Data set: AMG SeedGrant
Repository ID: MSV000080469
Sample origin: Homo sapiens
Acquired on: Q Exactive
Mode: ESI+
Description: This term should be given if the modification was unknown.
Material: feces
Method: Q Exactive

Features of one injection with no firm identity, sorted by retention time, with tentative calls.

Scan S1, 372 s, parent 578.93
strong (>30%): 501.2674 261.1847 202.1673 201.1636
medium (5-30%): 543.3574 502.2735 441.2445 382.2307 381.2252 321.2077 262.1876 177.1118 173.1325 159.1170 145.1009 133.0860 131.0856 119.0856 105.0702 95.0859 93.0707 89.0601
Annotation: Low-mass fragments fit 173.1325 C13H17+, 159.1170 C12H15+, 145.1009 C11H13+, 133.0860 C6H13O3+, 131.0856 C10H11+, 119.0856 C9H11+, 95.0859 C7H11+, 89.0601 C4H9O2+. Possible markers: 133.0860 (polyethylene glycol unit), 89.0601 (polyethylene glycol unit).

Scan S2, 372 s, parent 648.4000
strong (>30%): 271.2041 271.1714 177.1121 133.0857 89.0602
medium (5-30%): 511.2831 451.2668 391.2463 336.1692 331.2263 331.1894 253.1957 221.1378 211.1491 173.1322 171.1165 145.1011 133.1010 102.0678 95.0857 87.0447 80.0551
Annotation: Low-mass fragments fit 173.1322 C13H17+, 171.1165 C13H15+, 145.1011 C11H13+, 133.1010 C10H13+, 133.0857 C6H13O3+, 95.0857 C7H11+, 89.0602 C4H9O2+, 87.0447 C4H7O2+. Possible markers: 133.0857 (polyethylene glycol unit), 89.0602 (polyethylene glycol unit).

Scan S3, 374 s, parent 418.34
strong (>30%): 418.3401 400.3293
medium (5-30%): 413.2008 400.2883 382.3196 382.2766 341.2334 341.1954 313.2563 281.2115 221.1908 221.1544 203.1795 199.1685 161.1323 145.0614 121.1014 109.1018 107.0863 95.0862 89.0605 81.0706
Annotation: Low-mass fragments fit 161.1323 C12H17+, 121.1014 C9H13+, 109.1018 C8H13+, 95.0862 C7H11+, 81.0706 C6H9+.

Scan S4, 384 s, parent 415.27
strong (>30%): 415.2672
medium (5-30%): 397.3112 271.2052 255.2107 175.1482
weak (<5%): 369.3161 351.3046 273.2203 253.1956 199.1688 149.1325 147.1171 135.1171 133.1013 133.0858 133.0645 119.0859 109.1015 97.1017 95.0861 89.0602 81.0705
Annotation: Low-mass fragments fit 149.1325 C11H17+, 147.1171 C11H15+, 133.0858 C6H13O3+, 119.0859 C9H11+, 97.1017 C7H13+, 95.0861 C7H11+, 89.0602 C4H9O2+, 81.0705 C6H9+. Possible markers: 133.0858 (polyethylene glycol unit), 89.0602 (polyethylene glycol unit).

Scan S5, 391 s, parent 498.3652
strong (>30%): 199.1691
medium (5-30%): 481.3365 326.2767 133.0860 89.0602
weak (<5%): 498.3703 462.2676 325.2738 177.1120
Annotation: Low-mass fragments fit 133.0860 C6H13O3+, 89.0602 C4H9O2+.

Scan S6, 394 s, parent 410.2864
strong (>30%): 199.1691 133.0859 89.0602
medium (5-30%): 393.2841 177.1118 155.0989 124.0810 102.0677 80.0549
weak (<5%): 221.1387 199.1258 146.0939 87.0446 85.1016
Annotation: Low-mass fragments fit 133.0859 C6H13O3+, 89.0602 C4H9O2+. Possible markers: 133.0859 (polyethylene glycol unit), 89.0602 (polyethylene glycol unit).

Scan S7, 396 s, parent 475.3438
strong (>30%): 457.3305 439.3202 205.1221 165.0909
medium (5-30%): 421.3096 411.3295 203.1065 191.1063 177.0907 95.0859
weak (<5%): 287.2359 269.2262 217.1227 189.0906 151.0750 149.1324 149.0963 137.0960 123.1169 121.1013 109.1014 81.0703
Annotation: Low-mass fragments fit 95.0859 C7H11+.

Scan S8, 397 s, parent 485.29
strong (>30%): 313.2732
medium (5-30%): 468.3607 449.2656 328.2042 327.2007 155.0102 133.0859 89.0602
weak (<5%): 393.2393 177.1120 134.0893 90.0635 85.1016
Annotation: Low-mass fragments fit 133.0859 C6H13O3+, 89.0602 C4H9O2+.
